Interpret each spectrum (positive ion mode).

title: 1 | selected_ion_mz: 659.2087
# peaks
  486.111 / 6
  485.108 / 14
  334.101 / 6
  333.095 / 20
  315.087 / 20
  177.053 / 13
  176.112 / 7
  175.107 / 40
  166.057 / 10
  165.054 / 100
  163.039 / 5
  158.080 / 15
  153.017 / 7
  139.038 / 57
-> Tentative composition C31H35N2O14+. Elutes at 229 s.
Assigned peaks: 139.038 = C7H7O3+; 153.017 = C7H5O4+; 158.080 = C7H12NO3+; 163.039 = C9H7O3+; 165.054 = C9H9O3+; 175.107 = C7H15N2O3+; 177.053 = C10H9O3+; 315.087 = C20H13NO3+•; 333.095 = C17H17O7+

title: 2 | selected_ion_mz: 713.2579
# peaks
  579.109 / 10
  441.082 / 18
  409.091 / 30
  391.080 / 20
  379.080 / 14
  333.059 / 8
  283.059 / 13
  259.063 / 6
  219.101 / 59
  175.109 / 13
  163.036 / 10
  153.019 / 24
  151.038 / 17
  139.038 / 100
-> Tentative composition C40H41O12+. Elutes at 273 s.
Assigned peaks: 139.038 = C7H7O3+; 151.038 = C8H7O3+; 219.101 = C13H15O3+; 283.059 = C16H11O5+; 333.059 = C16H13O8+; 379.080 = C21H15O7+; 391.080 = C22H15O7+; 409.091 = C22H17O8+

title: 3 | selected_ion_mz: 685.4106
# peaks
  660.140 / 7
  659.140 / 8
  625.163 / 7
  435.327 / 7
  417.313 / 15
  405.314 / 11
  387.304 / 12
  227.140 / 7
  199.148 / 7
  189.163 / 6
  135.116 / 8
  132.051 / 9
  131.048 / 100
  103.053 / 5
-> Small ions: 135.116 C10H15+, 103.053 C8H7+. Elutes at 358 s.

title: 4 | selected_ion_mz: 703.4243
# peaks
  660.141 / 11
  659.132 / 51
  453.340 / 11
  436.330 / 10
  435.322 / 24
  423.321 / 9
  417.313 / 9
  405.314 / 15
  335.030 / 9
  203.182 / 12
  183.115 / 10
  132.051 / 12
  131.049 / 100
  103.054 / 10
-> Small ions: 103.054 C8H7+. Elutes at 358 s.

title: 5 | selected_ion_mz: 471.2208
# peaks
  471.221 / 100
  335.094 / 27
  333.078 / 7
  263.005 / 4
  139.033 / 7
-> Tentative composition C21H36NaO10+. Elutes at 279 s.
Candidates for C21H36O10 [M+Na]+, with the chance of each: C=CC(C)(CCC=C(C)C)OC1OC(COC2OC(CO)C(O)C2O)C(O)C(O)C1O: 33%; Linalyl beta-vicianoside, C=CC(C)(CCC=C(C)C)OC1OC(COC2OCC(O)C(O)C2O)C(O)C(O)C1O: 7%; CC(C)=CCCC(C)=CCOC1OC(COC2OC(CO)C(O)C2O)C(O)C(O)C1O: 3%; not listed: 57%
Assigned peaks: 333.078 = C11H18NaO10+ (loss of C10H18); 471.221 = C21H36NaO10+ precursor

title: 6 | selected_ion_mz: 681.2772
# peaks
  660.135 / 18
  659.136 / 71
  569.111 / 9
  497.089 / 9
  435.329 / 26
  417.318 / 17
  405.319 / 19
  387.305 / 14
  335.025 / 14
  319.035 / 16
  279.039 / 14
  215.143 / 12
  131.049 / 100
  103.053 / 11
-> No confident match or formula. Elutes at 357 s.

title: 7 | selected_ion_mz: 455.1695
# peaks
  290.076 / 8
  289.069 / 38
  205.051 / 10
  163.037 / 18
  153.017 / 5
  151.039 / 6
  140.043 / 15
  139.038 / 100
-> Tentative composition C25H27O8+. Elutes at 264 s.
Assigned peaks: 139.038 = C7H7O3+; 151.039 = C8H7O3+; 153.017 = C7H5O4+; 289.069 = C15H13O6+ (loss of C10H14O2)

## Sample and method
Source given for the study: food metagenome
Mass spectrometer: maXis
Sample: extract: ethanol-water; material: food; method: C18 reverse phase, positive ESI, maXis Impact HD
Project: GFOP - Food - Plate1-26;28
Repository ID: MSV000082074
